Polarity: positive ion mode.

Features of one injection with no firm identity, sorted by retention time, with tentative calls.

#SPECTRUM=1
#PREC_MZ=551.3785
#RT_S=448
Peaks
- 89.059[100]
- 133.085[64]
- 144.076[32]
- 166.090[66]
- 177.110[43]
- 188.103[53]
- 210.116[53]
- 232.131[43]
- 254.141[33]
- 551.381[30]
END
Small ions: 144.076 C5H10N3O2+, 89.059 C4H9O2+. Commonly read as 89.059 (polyethylene glycol unit), though other structures fit.

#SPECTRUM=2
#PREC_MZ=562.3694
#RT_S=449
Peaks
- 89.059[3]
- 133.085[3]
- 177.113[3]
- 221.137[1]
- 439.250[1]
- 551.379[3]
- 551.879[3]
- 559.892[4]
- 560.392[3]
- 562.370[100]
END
Small ions: 89.059 C4H9O2+. Commonly read as 89.059 (polyethylene glycol unit), though other structures fit.

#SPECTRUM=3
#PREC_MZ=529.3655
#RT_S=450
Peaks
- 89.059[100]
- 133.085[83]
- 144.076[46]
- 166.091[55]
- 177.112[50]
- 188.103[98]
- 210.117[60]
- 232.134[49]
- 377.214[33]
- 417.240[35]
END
Small ions: 144.076 C5H10N3O2+, 133.085 C6H13O3+, 89.059 C4H9O2+. Commonly read as 133.085 (polyethylene glycol unit), 89.059 (polyethylene glycol unit), though other structures fit.

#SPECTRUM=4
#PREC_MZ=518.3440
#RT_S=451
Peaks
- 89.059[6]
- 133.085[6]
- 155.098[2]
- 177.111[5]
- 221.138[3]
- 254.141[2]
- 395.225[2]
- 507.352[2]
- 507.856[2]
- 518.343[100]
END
Small ions: 133.085 C6H13O3+, 89.059 C4H9O2+. Commonly read as 133.085 (polyethylene glycol unit), 89.059 (polyethylene glycol unit), though other structures fit.

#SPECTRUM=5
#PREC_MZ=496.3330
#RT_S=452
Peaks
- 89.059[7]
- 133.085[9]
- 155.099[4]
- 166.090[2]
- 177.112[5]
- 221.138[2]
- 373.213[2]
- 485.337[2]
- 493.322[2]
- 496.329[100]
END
Small ions: 89.059 C4H9O2+. Commonly read as 89.059 (polyethylene glycol unit), though other structures fit.

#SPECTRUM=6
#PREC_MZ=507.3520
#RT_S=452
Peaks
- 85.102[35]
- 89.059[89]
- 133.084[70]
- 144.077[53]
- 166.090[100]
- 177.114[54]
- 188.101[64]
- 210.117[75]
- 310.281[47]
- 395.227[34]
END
Not annotated.

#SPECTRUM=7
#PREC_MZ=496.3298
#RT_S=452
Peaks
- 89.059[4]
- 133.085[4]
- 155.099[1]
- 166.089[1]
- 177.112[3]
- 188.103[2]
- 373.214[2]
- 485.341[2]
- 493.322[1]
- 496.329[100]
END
Small ions: 133.085 C6H13O3+, 89.059 C4H9O2+. Commonly read as 133.085 (polyethylene glycol unit), 89.059 (polyethylene glycol unit), though other structures fit.

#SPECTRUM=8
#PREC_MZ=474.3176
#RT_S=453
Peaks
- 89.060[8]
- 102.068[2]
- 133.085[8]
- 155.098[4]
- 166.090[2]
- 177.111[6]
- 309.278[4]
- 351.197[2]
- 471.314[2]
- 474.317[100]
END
Small ions: 89.060 C4H9O2+. Commonly read as 89.060 (polyethylene glycol unit), though other structures fit.

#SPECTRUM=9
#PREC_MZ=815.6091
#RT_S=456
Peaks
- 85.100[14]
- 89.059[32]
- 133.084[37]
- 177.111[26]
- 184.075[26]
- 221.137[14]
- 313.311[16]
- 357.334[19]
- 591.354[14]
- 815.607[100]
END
Small ions: 89.059 C4H9O2+, 85.100 C6H13+. Commonly read as 89.059 (polyethylene glycol unit), though other structures fit.

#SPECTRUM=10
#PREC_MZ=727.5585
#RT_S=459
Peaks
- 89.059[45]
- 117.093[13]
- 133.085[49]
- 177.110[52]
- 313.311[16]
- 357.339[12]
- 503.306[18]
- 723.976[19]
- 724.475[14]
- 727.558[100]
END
Tentative composition C38H79O12+. A better scan would help confirm this.

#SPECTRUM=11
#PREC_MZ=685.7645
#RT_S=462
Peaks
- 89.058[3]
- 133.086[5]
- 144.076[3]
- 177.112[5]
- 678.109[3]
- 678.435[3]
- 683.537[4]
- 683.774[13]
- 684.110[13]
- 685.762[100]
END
Small ions: 144.076 C5H10N3O2+, 133.086 C6H13O3+. Commonly read as 133.086 (polyethylene glycol unit), though other structures fit.

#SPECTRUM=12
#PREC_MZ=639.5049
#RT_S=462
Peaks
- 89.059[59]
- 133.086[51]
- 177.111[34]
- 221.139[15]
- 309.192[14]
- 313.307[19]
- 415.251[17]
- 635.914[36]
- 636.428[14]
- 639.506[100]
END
Small ions: 133.086 C6H13O3+, 89.059 C4H9O2+. Commonly read as 133.086 (polyethylene glycol unit), 89.059 (polyethylene glycol unit), though other structures fit.

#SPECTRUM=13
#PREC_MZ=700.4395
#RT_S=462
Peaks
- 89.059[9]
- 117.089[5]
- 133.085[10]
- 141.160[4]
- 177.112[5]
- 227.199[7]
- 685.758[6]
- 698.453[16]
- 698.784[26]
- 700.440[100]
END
Small ions: 133.085 C6H13O3+. Commonly read as 133.085 (polyethylene glycol unit), though other structures fit.

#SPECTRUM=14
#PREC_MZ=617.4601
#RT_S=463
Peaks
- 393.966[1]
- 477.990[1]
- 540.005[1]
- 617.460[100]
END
The ion is C32H66NaO9+. Another ion of the same compound would help confirm this.

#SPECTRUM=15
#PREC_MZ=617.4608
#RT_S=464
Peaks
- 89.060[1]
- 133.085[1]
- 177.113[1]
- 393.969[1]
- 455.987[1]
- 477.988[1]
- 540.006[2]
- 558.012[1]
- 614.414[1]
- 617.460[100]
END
The ion is C32H66NaO9+. Another ion of the same compound would help confirm this.

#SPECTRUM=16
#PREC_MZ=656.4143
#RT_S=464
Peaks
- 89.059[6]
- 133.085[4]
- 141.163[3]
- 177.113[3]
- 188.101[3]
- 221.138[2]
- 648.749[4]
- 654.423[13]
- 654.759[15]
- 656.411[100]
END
Small ions: 141.163 C10H21+.

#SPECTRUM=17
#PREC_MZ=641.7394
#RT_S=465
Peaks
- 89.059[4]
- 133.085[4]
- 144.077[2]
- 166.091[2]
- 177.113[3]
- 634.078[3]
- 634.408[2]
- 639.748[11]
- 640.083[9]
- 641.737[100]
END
Small ions: 133.085 C6H13O3+, 89.059 C4H9O2+. Commonly read as 133.085 (polyethylene glycol unit), 89.059 (polyethylene glycol unit), though other structures fit.

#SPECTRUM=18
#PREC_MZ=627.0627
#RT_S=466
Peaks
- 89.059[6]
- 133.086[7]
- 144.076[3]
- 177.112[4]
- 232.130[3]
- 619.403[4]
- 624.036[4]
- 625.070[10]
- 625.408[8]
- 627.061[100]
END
Small ions: 144.076 C5H10N3O2+, 133.086 C6H13O3+, 89.059 C4H9O2+. Commonly read as 133.086 (polyethylene glycol unit), 89.059 (polyethylene glycol unit), though other structures fit.

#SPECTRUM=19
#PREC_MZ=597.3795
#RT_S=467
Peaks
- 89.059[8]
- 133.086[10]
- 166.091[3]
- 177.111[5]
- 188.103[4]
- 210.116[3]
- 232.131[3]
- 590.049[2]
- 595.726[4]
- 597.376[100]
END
Small ions: 133.086 C6H13O3+, 89.059 C4H9O2+. Commonly read as 133.086 (polyethylene glycol unit), 89.059 (polyethylene glycol unit), though other structures fit.

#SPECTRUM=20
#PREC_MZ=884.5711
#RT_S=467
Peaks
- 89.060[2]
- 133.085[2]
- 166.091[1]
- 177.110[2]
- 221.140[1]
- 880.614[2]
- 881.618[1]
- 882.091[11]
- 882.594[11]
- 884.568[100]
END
Small ions: 133.085 C6H13O3+, 89.060 C4H9O2+. Commonly read as 133.085 (polyethylene glycol unit), 89.060 (polyethylene glycol unit), though other structures fit.

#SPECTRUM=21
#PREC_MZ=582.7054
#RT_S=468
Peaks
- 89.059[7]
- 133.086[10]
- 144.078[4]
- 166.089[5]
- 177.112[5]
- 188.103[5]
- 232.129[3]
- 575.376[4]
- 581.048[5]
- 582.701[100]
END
Small ions: 89.059 C4H9O2+. Commonly read as 89.059 (polyethylene glycol unit), though other structures fit.

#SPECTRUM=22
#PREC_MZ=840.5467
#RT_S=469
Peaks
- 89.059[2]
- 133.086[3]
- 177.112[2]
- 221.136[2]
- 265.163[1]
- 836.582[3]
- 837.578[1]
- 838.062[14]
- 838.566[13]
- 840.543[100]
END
Small ions: 89.059 C4H9O2+. Commonly read as 89.059 (polyethylene glycol unit), though other structures fit.

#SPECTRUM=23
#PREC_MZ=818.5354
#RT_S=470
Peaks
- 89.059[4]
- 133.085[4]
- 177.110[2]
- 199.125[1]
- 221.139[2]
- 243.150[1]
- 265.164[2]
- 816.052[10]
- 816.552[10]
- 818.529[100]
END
Tentative composition C46H77NO9P+. A better scan would help confirm this.

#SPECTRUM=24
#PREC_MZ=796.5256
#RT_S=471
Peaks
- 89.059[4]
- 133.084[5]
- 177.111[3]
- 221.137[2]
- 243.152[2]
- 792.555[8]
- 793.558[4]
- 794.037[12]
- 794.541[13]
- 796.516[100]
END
Small ions: 89.059 C4H9O2+. Commonly read as 89.059 (polyethylene glycol unit), though other structures fit.

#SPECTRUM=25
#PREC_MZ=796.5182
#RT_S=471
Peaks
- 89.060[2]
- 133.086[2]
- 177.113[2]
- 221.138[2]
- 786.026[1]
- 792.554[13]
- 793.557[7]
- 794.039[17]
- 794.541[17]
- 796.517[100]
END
Small ions: 133.086 C6H13O3+, 89.060 C4H9O2+.

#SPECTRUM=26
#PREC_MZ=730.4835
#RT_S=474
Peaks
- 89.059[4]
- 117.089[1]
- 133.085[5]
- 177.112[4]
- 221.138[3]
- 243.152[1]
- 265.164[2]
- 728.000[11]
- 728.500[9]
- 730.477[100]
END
Small ions: 133.085 C6H13O3+, 89.059 C4H9O2+. Commonly read as 133.085 (polyethylene glycol unit), 89.059 (polyethylene glycol unit), though other structures fit.

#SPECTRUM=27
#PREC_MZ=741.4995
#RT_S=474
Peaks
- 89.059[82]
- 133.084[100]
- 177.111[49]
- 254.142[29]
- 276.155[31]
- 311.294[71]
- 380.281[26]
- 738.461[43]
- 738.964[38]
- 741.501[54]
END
Small ions: 89.059 C4H9O2+. Commonly read as 89.059 (polyethylene glycol unit), though other structures fit.

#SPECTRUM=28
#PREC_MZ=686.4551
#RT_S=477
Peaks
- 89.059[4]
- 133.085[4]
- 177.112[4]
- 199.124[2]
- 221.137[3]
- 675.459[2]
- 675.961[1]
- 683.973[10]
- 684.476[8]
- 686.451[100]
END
Small ions: 133.085 C6H13O3+, 89.059 C4H9O2+. Commonly read as 133.085 (polyethylene glycol unit), 89.059 (polyethylene glycol unit), though other structures fit.

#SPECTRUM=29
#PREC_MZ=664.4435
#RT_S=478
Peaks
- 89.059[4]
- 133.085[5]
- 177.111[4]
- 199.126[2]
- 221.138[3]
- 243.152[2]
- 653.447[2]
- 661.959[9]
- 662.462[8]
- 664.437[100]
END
Small ions: 133.085 C6H13O3+, 89.059 C4H9O2+. Commonly read as 133.085 (polyethylene glycol unit), 89.059 (polyethylene glycol unit), though other structures fit.

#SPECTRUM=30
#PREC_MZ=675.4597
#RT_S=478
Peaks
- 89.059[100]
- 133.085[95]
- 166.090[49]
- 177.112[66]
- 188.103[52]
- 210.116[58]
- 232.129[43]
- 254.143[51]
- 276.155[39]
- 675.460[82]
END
Small ions: 89.059 C4H9O2+. Commonly read as 89.059 (polyethylene glycol unit), though other structures fit.
